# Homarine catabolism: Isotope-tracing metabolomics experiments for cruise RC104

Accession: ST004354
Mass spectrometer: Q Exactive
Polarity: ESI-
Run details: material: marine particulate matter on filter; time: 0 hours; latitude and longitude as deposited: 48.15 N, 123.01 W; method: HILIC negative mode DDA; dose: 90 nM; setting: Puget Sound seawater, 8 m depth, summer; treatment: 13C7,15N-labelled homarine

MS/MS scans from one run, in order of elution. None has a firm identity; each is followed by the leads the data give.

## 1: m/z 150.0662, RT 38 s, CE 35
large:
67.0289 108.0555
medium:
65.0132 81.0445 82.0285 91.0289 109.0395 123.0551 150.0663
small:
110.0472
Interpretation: Neutral losses: HCN to 123.0551, C2H2O to 108.0555. No confident formula. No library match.

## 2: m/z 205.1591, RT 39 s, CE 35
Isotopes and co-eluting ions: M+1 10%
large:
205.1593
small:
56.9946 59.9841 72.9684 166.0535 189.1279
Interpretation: Best ion formula, uncertain: C14H21O-. Possibly formed in the source.

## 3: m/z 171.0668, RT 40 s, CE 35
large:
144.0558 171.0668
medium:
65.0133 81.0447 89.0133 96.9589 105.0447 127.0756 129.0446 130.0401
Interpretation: Ion formula C9H7N4-; adduct and structure open. Possibly formed in the source.

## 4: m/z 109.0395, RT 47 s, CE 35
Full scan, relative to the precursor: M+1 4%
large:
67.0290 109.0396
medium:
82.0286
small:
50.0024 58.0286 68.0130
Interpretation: Neutral losses: HCN to 82.0286, C2H2O to 67.0290. No confident formula. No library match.

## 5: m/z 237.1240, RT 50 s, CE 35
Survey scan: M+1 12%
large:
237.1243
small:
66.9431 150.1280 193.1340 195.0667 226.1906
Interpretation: Best ion formula, uncertain: C12H17N2O3-.

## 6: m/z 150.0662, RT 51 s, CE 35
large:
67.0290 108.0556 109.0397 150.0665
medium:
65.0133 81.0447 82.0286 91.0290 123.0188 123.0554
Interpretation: Neutral losses: HCN to 123.0554, C2H2O to 108.0556. No confident formula. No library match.

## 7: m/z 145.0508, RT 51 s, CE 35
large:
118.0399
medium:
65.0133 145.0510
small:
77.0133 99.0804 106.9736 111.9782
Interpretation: Best ion formula, uncertain: C6H9O4-. A better scan would help confirm this. Some main peaks are unassigned, so the spectrum may be mixed.

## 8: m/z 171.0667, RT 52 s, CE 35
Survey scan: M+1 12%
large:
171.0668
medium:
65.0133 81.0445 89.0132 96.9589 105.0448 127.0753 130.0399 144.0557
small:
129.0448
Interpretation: Ion formula C9H7N4-; adduct and structure open. Possibly formed in the source.

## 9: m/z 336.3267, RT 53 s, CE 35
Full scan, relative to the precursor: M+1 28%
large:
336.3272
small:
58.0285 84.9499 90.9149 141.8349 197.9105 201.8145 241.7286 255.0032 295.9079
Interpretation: Best ion formula, uncertain: C22H42NO-. A better scan would help confirm this.

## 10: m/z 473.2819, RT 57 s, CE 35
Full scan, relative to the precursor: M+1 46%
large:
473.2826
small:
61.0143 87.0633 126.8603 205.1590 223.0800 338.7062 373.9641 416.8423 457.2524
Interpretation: Ion formula C28H42O4P-; adduct and structure open. A better scan would help confirm this.

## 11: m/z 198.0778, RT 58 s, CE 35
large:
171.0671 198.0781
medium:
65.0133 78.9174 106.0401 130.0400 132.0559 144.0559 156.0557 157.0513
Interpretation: Ion formula C10H8N5-; adduct and structure open. A better scan would help confirm this.

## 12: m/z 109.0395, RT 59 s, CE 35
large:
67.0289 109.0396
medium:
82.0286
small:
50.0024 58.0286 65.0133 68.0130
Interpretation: Neutral losses: HCN to 82.0286, C2H2O to 67.0289. No confident formula. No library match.

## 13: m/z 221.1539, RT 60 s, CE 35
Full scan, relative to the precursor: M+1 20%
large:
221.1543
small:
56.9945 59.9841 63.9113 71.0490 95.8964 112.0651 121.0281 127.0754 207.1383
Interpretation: Best ion formula, uncertain: C14H21O2-. A better scan would help confirm this.

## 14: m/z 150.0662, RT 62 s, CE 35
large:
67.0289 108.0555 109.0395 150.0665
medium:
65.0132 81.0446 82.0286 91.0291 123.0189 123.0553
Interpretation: Neutral losses: HCN to 123.0553, C2H2O to 108.0555. No confident formula. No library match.

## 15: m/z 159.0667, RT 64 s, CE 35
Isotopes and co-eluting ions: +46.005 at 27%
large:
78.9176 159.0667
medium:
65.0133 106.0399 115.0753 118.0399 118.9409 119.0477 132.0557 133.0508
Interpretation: Neutral losses: HCN to 132.0557. Fragments with one fitting formula: 133.0508 C5H9O4-. No confident formula. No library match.
